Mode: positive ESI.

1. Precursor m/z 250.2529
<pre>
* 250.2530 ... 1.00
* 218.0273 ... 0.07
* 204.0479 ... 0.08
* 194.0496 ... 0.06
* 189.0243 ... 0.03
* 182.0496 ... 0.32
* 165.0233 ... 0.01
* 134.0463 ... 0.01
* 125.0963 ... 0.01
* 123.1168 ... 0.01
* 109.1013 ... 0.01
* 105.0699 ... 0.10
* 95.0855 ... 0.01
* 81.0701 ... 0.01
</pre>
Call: Best ion formula, uncertain: C17H32N+. This scan alone may not settle the call. Eluted at 7.2 min.

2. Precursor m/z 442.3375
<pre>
* 425.3107 ... 0.13 C21H45O8+ (NH3 lost)
* 407.2142 ... 0.09
* 389.1985 ... 0.07
* 251.1853 ... 0.06 C12H27O5+
* 233.1748 ... 0.18 C12H25O4+
* 175.1330 ... 0.43 C9H19O3+
* 133.0860 ... 0.22 C6H13O3+
* 117.0911 ... 1.00 C6H13O2+
* 115.0754 ... 0.16 C6H11O2+
* 99.0805 ... 0.09 C6H11O+
* 99.0441 ... 0.64 C5H7O2+
* 89.0598 ... 0.32 C4H9O2+
* 87.0442 ... 0.06 C4H7O2+
* 81.0701 ... 0.06 C6H9+
</pre>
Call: Tentatively PPG (7), CC(O)COC(C)COC(C)COC(C)COC(C)COC(C)COC(C)CO or a related isomer (C21H44O8, [M+NH4]+). (p = 0.56). Eluted at 7.2 min.

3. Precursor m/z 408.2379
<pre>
* 391.1754 ... 0.06
* 373.2021 ... 0.04
* 373.1641 ... 0.04
* 355.1909 ... 0.16 C22H27O4+ (2 H2O + NH3 lost)
* 340.1672 ... 0.22 C21H24O4+•
* 217.1227 ... 0.07 C14H17O2+
* 191.1067 ... 0.05 C12H15O2+
* 177.0912 ... 0.11 C11H13O2+
* 165.0912 ... 0.12 C10H13O2+
* 163.0755 ... 0.04
* 151.0755 ... 1.00 C9H11O2+
* 147.0806 ... 0.06 C10H11O+
* 137.0598 ... 0.04
* 136.0519 ... 0.04
</pre>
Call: [M+NH4]+ of C22H30O6; best candidate, uncertain: 2,3-bis[(3,4-dimethoxyphenyl)methyl]butane-1,4-diol, COc1ccc(CC(CO)C(CO)Cc2ccc(OC)c(OC)c2)cc1OC. (p = 0.52). Eluted at 7.2 min.
Candidates for C22H30O6 [M+NH4]+, with the chance of each: 52% 2,3-bis[(3,4-dimethoxyphenyl)methyl]butane-1,4-diol, COc1ccc(CC(CO)C(CO)Cc2ccc(OC)c(OC)c2)cc1OC; 48% other

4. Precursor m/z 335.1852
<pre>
* 335.1859 ... 0.86 C19H27O5+ (precursor)
* 317.2131 ... 0.59
* 317.1751 ... 0.67 C19H25O4+ (H2O lost)
* 299.2014 ... 1.00
* 299.1647 ... 0.38 C19H23O3+ (2 H2O lost)
* 271.1696 ... 0.41 C18H23O2+ (CH2O2 + H2O lost)
* 243.1380 ... 0.39 C16H19O2+ (C3H8O3 lost)
* 171.1169 ... 0.36 C13H15+
* 145.1014 ... 0.43 C11H13+
* 133.1013 ... 0.36 C10H13+
* 121.1013 ... 0.37 C9H13+
* 119.0857 ... 0.55 C9H11+
* 107.0857 ... 0.39 C8H11+
* 95.0856 ... 0.39 C7H11+
</pre>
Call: Composition C19H27O5+; not identified further. (p = 1.00). Eluted at 7.3 min.

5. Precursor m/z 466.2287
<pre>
* 431.2077 ... 0.05
* 413.1942 ... 0.03
* 385.2025 ... 0.03
* 363.1644 ... 0.05 C16H27O9+
* 345.1547 ... 0.09 C16H25O8+
* 277.1284 ... 0.17 C12H21O7+
* 259.1177 ... 0.37 C12H19O6+
* 241.1067 ... 0.10 C12H17O5+
* 191.0915 ... 0.20 C8H15O5+
* 173.0811 ... 0.33 C8H13O4+
* 155.0704 ... 1.00 C8H11O3+
* 105.0547 ... 0.13 C4H9O3+
* 101.0598 ... 0.03
* 87.0442 ... 0.69 C4H7O2+
</pre>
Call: [M+NH4]+ of C20H32O11, probably CC(O)CC(=O)OC(C)CC(=O)OC(C)CC(=O)OC(C)CC(=O)OC(C)CC(=O)O. (p = 0.73). Eluted at 7.4 min.
Candidates for C20H32O11 [M+NH4]+, with the chance of each: 73% CC(O)CC(=O)OC(C)CC(=O)OC(C)CC(=O)OC(C)CC(=O)OC(C)CC(=O)O; 27% other

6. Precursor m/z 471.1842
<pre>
* 471.1833 ... 1.00 C20H32NaO11+ (precursor)
* 385.1472 ... 0.14 C16H26NaO9+ (C4H6O2 lost)
* 367.1362 ... 0.14 C16H24NaO8+
* 299.1103 ... 0.24 C12H20NaO7+
* 281.0997 ... 0.41 C12H18NaO6+
* 213.0736 ... 0.18 C8H14NaO5+
* 195.0631 ... 0.25 C8H12NaO4+
* 121.1012 ... 0.05 C9H13+
* 119.0858 ... 0.06 C9H11+
* 107.0858 ... 0.06 C8H11+
* 99.0442 ... 0.05 C5H7O2+
* 95.0855 ... 0.07 C7H11+
* 95.0491 ... 0.05 C6H7O+
* 93.0701 ... 0.06 C7H9+
</pre>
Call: C20H32NaO11+; most likely C20H32O11 as [M+Na]+. No structure assigned. This scan alone may not settle the call. (p = 0.92). Eluted at 7.4 min.
Candidates for C20H32O11 [M+Na]+, with the chance of each: 34% CC(O)CC(=O)OC(C)CC(=O)OC(C)CC(=O)OC(C)CC(=O)OC(C)CC(=O)O; 3% COCOC(C=CC(=O)O)C(C)OC(=O)C=CC(OCOC)C(C)OC(=O)CC(C)O; 63% other

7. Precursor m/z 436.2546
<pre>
* 401.2192 ... 0.05
* 347.2212 ... 0.02
* 347.1700 ... 0.02
* 329.1596 ... 0.11
* 311.1486 ... 0.03
* 255.1568 ... 0.01
* 219.1219 ... 0.01
* 201.1121 ... 1.00 C10H17O4+
* 183.1016 ... 0.16 C10H15O3+
* 147.0652 ... 0.44 C6H11O4+
* 129.0546 ... 0.61 C6H9O3+
* 111.0441 ... 0.47 C6H7O2+
* 101.0597 ... 0.25 C5H9O2+
* 83.0492 ... 0.04 C5H7O+
</pre>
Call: [M+NH4]+ of C20H34O9; best candidate, uncertain: (AA-BD)2 linear, O=C(O)CCCCC(=O)OCCCCOC(=O)CCCCC(=O)OCCCCO. (p = 0.63). Eluted at 7.5 min.
Candidates for C20H34O9 [M+NH4]+, with the chance of each: 63% (AA-BD)2 linear, O=C(O)CCCCC(=O)OCCCCOC(=O)CCCCC(=O)OCCCCO; 37% other

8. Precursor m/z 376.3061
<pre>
* 376.3061 ... 1.00 C20H42NO5+ (precursor)
* 359.1878 ... 0.01
* 359.1464 ... 0.01
* 341.1752 ... 0.01
* 332.2797 ... 0.01 C18H38NO4+ (C2H4O lost)
* 183.1745 ... 0.13 C12H23O+
* 132.1020 ... 0.02 C6H14NO2+
* 123.1172 ... 0.01 C9H15+
* 120.1020 ... 0.15 C5H14NO2+
* 109.1012 ... 0.02 C8H13+
* 102.0914 ... 0.05 C5H12NO+
* 95.0856 ... 0.03 C7H11+
* 88.0758 ... 0.03 C4H10NO+
* 81.0701 ... 0.02 C6H9+
</pre>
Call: C20H42NO5+; most likely C20H42NO5 as [M]+. No structure assigned. (p = 0.72). Eluted at 7.6 min.

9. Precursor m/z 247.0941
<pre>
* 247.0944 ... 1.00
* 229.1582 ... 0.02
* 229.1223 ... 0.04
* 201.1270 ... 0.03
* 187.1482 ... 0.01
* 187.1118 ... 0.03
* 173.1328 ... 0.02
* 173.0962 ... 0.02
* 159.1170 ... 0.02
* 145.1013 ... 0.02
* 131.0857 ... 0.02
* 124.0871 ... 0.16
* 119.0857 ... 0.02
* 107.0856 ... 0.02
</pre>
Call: C12H16NaO4+; most likely C12H16O4 as [M+Na]+. No structure assigned. Eluted at 7.6 min.

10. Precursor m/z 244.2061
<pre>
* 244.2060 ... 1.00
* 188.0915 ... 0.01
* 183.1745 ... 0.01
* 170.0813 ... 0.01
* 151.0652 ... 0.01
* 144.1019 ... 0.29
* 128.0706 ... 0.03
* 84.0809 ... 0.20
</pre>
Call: Small ions: 84.0809 C5H10N+. Eluted at 7.6 min.

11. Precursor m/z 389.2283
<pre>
* 371.1858 ... 0.09
* 353.1755 ... 0.04
* 343.1909 ... 0.04
* 325.1804 ... 0.05
* 300.1807 ... 0.08 C15H26NO5+ (C3H7NO2 lost)
* 200.1283 ... 0.20 C10H18NO3+
* 172.1333 ... 1.00 C9H18NO2+
* 158.1177 ... 0.11 C8H16NO2+
* 133.1012 ... 0.04
* 119.0856 ... 0.04
* 107.0855 ... 0.05 C8H11+
* 95.0856 ... 0.04 C7H11+
* 85.0286 ... 0.04 C4H5O2+
* 81.0702 ... 0.04
</pre>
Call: Best ion formula, uncertain: C18H33N2O7+. (p = 0.61). Eluted at 7.6 min.

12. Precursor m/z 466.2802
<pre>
* 466.2810 ... 0.69 C25H40NO7+ (precursor)
* 449.2217 ... 0.04
* 448.2699 ... 1.00 C25H38NO6+ (H2O lost)
* 431.2066 ... 0.09
* 413.1916 ... 0.06
* 385.2023 ... 0.05 C23H29O5+ (C2H11NO2 lost)
* 234.1492 ... 0.12 C14H20NO2+
* 222.1495 ... 0.05 C13H20NO2+
* 142.0841 ... 0.08
* 133.0989 ... 0.04
* 124.0736 ... 0.08
* 119.0835 ... 0.04
* 102.0530 ... 0.14
* 84.0428 ... 0.11
</pre>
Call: Composition C25H40NO7+; not identified further. This scan alone may not settle the call. (p = 0.95). Eluted at 7.7 min.

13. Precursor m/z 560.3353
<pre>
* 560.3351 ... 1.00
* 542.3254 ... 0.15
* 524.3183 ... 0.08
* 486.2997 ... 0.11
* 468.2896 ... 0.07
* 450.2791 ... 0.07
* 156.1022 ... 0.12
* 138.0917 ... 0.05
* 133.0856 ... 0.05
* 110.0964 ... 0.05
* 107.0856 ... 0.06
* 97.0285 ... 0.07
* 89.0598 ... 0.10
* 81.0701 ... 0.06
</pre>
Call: Losses from the precursor: H2O to 542.3254. Small ions: 156.1022 C8H14NO2+, 138.0917 C8H12NO+, 133.0856 C6H13O3+, 110.0964 C7H12N+, 107.0856 C8H11+, 97.0285 C5H5O2+, 89.0598 C4H9O2+, 81.0701 C6H9+. Eluted at 7.7 min.

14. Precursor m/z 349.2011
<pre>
* 349.2022 ... 1.00 C20H29O5+ (precursor)
* 331.1919 ... 0.54
* 313.1812 ... 0.28
* 285.1861 ... 0.22 C19H25O2+ (CH2O2 + H2O lost)
* 271.1704 ... 0.17 C18H23O2+ (C2H6O3 lost)
* 159.1167 ... 0.21 C12H15+
* 151.0755 ... 0.18 C9H11O2+
* 123.0805 ... 0.17 C8H11O+
* 121.1013 ... 0.17 C9H13+
* 119.0856 ... 0.19 C9H11+
* 109.0649 ... 0.19 C7H9O+
* 107.0856 ... 0.19 C8H11+
* 93.0700 ... 0.17 C7H9+
* 81.0701 ... 0.18 C6H9+
</pre>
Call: C20H29O5+; most likely C20H28O5 as [M+H]+. No structure assigned. (p = 0.89). Eluted at 7.7 min.

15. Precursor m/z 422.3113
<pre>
* 387.2738 ... 0.30 C21H39O6+ (H2O + NH3 lost)
* 369.2640 ... 0.35 C21H37O5+ (2 H2O + NH3 lost)
* 351.2534 ... 0.16 C21H35O4+ (H9NO3 lost)
* 295.2272 ... 0.55 C18H31O3+
* 277.2166 ... 1.00 C18H29O2+
* 259.1547 ... 0.13
* 185.1174 ... 0.11 C10H17O3+
* 165.1275 ... 0.19 C11H17O+
* 121.1012 ... 0.13 C9H13+
* 113.0961 ... 0.17 C7H13O+
* 95.0856 ... 0.14 C7H11+
* 93.0699 ... 0.11 C7H9+
* 85.1013 ... 0.14 C6H13+
* 81.0701 ... 0.12 C6H9+
</pre>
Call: Tentatively the lipid MG 18:1;O3 (C21H40O7, [M+NH4]+). (p = 0.51). Eluted at 7.8 min.

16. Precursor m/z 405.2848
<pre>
* 295.2272 ... 0.45 C18H31O3+
* 277.2166 ... 1.00 C18H29O2+
* 165.1276 ... 0.27 C11H17O+
* 149.0962 ... 0.15 C10H13O+
* 147.1172 ... 0.16 C11H15+
* 133.1013 ... 0.14 C10H13+
* 121.1012 ... 0.21 C9H13+
* 113.0962 ... 0.19 C7H13O+
* 109.1013 ... 0.17 C8H13+
* 107.0856 ... 0.19 C8H11+
* 95.0856 ... 0.28 C7H11+
* 93.0700 ... 0.18 C7H9+
* 85.1014 ... 0.18 C6H13+
* 81.0701 ... 0.19 C6H9+
</pre>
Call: Tentatively the lipid MG 18:1;O3 (C21H40O7, [M+H]+). (p = 0.53). Eluted at 7.8 min.

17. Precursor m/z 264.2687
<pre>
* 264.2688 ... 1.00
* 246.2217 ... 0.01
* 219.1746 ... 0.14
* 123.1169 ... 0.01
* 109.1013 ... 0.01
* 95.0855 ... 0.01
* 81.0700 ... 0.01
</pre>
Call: Best ion formula, uncertain: C18H34N+. Another ion of the same compound would help confirm this. Eluted at 7.8 min.

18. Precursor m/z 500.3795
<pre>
* 483.3531 ... 0.07 C24H51O9+ (NH3 lost)
* 447.3447 ... 0.02
* 309.2273 ... 0.03
* 291.2171 ... 0.03
* 251.1856 ... 0.04
* 233.1750 ... 0.16 C12H25O4+
* 175.1331 ... 0.42 C9H19O3+
* 117.0911 ... 1.00 C6H13O2+
* 115.0755 ... 0.12 C6H11O2+
* 107.0857 ... 0.01
* 101.0962 ... 0.03
* 99.0805 ... 0.05 C6H11O+
* 97.0649 ... 0.03
* 95.0856 ... 0.02
</pre>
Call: [M+NH4]+ of C24H50O9, probably PPG (8), CC(O)COC(C)COC(C)COC(C)COC(C)COC(C)COC(C)COC(C)CO. (p = 0.77). Eluted at 7.9 min.
Candidates for C24H50O9 [M+NH4]+, with the chance of each: 77% PPG (8), CC(O)COC(C)COC(C)COC(C)COC(C)COC(C)COC(C)COC(C)CO; 5% OCCCOCCCOCCCOCCCOCCCOCCCOCCCOCCCO; 4% CC(O)COC(C)COC(C)COC(C)COCC(C)OCC(C)OCC(C)OCC(C)O; 14% other

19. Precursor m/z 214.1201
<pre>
* 214.1205 ... 1.00 C12H17NNaO+ (precursor)
* 197.1536 ... 0.02
* 179.1433 ... 0.02
* 161.1333 ... 0.05 C12H17+ (NNaO lost)
* 121.1013 ... 0.05 C9H13+ (C3H4NNaO lost)
* 119.0852 ... 0.04 C9H11+ (C3H6NNaO lost)
* 109.1014 ... 0.13 C8H13+
* 105.0700 ... 0.02 C8H9+
* 100.1121 ... 0.05 C6H14N+
* 95.0856 ... 0.05 C7H11+
* 93.0702 ... 0.02 C7H9+
* 86.0965 ... 0.03 C5H12N+
* 83.0858 ... 0.05 C6H11+
* 81.0700 ... 0.05 C6H9+
</pre>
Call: Best ion formula, uncertain: C12H17NNaO+. This scan alone may not settle the call. (p = 0.79). Eluted at 8.0 min.

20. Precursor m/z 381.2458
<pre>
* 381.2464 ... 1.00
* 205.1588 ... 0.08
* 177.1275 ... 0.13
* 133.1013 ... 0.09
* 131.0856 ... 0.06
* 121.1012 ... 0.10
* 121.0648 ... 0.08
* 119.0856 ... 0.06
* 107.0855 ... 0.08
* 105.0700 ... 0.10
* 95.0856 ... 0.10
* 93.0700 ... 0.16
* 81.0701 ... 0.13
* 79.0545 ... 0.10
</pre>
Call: Ranked ion formulas (unconfirmed): C22H37O3S+ (100% of fragment height). If C22H37O3S+: main product ions: 205.1588 C14H21O+, 177.1275 C12H17O+, 133.1013 C10H13+, 131.0856 C10H11+, 121.1012 C9H13+, 121.0648 C8H9O+, 119.0856 C9H11+, 107.0855 C8H11+, 105.0700 C8H9+, 95.0856 C7H11+, 93.0700 C7H9+, 81.0701 C6H9+, 79.0545 C6H7+. Eluted at 8.0 min.

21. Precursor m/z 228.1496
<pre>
* 228.1510 ... 1.00 C14H18N3+ (precursor)
* 211.1242 ... 0.06
* 196.1051 ... 0.06
* 184.1121 ... 0.23 C13H14N+ (CH4N2 lost)
* 175.1481 ... 0.04
* 150.0997 ... 0.09
* 137.0963 ... 0.03
* 129.0700 ... 0.10 C10H9+ (C4H9N3 lost)
* 109.1013 ... 0.04 C8H13+
* 101.1155 ... 0.03
* 100.1121 ... 0.04 C6H14N+
* 95.0856 ... 0.07 C7H11+
* 83.0495 ... 0.05
* 81.0701 ... 0.04 C6H9+
</pre>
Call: Best ion formula, uncertain: C14H18N3+. (p = 0.77). Eluted at 8.0 min.

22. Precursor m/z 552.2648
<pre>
* 431.1897 ... 0.02
* 363.1645 ... 0.07 C16H27O9+
* 345.1548 ... 0.12 C16H25O8+
* 277.1281 ... 0.10 C12H21O7+
* 259.1177 ... 0.26 C12H19O6+
* 241.1070 ... 0.10 C12H17O5+
* 191.0915 ... 0.11 C8H15O5+
* 173.0810 ... 0.22 C8H13O4+
* 155.0704 ... 1.00 C8H11O3+
* 123.0806 ... 0.02
* 107.0856 ... 0.02
* 105.0546 ... 0.07 C4H9O3+
* 95.0493 ... 0.02
* 87.0442 ... 0.41 C4H7O2+
</pre>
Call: [M+NH4]+ of C24H38O13, probably CC(O)CC(=O)OC(C)CC(=O)OC(C)CC(=O)OC(C)CC(=O)OC(C)CC(=O)OC(C)CC(=O)O. (p = 0.76). Eluted at 8.2 min.
Candidates for C24H38O13 [M+NH4]+, with the chance of each: 76% CC(O)CC(=O)OC(C)CC(=O)OC(C)CC(=O)OC(C)CC(=O)OC(C)CC(=O)OC(C)CC(=O)O; 24% other

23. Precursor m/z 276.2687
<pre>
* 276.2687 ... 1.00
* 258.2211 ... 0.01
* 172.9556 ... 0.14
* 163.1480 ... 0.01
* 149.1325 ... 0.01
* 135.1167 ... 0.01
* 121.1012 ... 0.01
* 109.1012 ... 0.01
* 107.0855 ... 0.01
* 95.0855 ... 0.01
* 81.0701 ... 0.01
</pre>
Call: Best ion formula, uncertain: C19H34N+. Eluted at 8.2 min.

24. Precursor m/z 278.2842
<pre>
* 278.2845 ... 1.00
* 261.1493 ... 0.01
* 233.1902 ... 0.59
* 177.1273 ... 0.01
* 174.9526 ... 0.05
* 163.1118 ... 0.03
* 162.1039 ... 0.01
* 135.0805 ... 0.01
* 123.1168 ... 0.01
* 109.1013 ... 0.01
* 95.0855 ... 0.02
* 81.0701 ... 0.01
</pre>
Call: Best ion formula, uncertain: C19H36N+. Eluted at 8.3 min.

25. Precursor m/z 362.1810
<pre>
* 345.1544 ... 0.25 C16H25O8+ (NH3 lost)
* 327.1613 ... 0.04
* 299.1646 ... 0.02
* 262.1190 ... 0.03
* 259.1177 ... 0.20 C12H19O6+
* 241.1069 ... 0.11 C12H17O5+
* 233.1903 ... 0.02
* 173.0813 ... 0.12 C8H13O4+
* 155.0704 ... 1.00 C8H11O3+
* 143.0705 ... 0.02
* 120.0559 ... 0.02
* 109.1012 ... 0.02
* 93.0702 ... 0.02
* 87.0442 ... 0.17 C4H7O2+
</pre>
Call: [M+NH4]+ of C16H24O8; best candidate, uncertain: CC1CC(=O)OC(C)CC(=O)OC(C)CC(=O)OC(C)CC(=O)O1. (p = 0.53). Eluted at 8.3 min.
Candidates for C16H24O8 [M+NH4]+, with the chance of each: 53% CC1CC(=O)OC(C)CC(=O)OC(C)CC(=O)OC(C)CC(=O)O1; 47% other

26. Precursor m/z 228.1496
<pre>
* 228.1495 ... 0.44 C14H18N3+ (precursor)
* 193.1588 ... 0.30
* 175.1483 ... 0.73
* 151.1483 ... 0.12
* 147.1169 ... 0.15 C11H15+ (C3H3N3 lost)
* 133.1013 ... 0.24 C10H13+ (C4H5N3 lost)
* 119.0856 ... 0.21 C9H11+
* 111.0805 ... 0.10
* 109.1013 ... 0.62 C8H13+
* 97.1013 ... 0.27 C7H13+
* 95.0856 ... 1.00 C7H11+
* 93.0700 ... 0.14 C7H9+
* 83.0857 ... 0.35 C6H11+
* 81.0701 ... 0.39 C6H9+
</pre>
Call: Best ion formula, uncertain: C14H18N3+. (p = 0.76). Eluted at 8.3 min.

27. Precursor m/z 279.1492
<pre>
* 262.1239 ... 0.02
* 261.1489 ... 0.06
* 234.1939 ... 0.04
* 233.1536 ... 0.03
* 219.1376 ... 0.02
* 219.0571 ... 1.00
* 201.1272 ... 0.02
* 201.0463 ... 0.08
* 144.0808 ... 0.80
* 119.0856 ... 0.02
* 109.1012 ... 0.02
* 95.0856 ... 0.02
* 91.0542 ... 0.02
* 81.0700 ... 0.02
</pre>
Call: Composition C18H19N2O+; not identified further. Eluted at 8.5 min.

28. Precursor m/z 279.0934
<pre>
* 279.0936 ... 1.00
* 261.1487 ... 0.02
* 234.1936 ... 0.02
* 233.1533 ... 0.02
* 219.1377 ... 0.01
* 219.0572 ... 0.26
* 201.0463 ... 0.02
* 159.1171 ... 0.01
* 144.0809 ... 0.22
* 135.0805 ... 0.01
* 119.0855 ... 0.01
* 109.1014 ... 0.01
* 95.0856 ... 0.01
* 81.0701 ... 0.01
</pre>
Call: Best ion formula, uncertain: C18H16OP+. Eluted at 8.5 min.

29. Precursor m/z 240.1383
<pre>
* 240.1381 ... 0.31 C16H18NO+ (precursor)
* 122.0965 ... 0.66 C8H12N+
* 105.0699 ... 1.00 C8H9+
* 103.0543 ... 0.01
* 91.0543 ... 0.21 C7H7+ benzyl/tropylium
* 79.0544 ... 0.01
</pre>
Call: [M+H]+ of C16H17NO, probably 2-phenyl-N-(2-phenylethyl)acetamide, O=C(Cc1ccccc1)NCCc1ccccc1. (p = 0.72). Eluted at 8.5 min.
Candidates for C16H17NO [M+H]+, with the chance of each: 72% 2-phenyl-N-(2-phenylethyl)acetamide, O=C(Cc1ccccc1)NCCc1ccccc1; 28% other

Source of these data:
Source given for the study: environmental samples
Mass spectrometer: Q Exactive
Study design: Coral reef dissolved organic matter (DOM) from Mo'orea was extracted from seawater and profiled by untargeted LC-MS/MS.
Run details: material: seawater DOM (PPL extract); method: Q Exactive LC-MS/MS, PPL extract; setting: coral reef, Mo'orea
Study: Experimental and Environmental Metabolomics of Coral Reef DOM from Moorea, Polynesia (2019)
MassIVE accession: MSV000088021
